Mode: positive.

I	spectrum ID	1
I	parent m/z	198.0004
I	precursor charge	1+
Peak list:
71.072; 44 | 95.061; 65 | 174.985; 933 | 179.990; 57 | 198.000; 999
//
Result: Reads as inorganic or metal-containing ion. A better scan would help confirm this. Retention time: 21.1 min. CE 35.

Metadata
Sample origin: Mus musculus
Instrument: Thermo Q Exactive Orbitrap
Method: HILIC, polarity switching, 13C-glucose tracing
Material: placenta
Genotype: Akita (diabetic dam)
This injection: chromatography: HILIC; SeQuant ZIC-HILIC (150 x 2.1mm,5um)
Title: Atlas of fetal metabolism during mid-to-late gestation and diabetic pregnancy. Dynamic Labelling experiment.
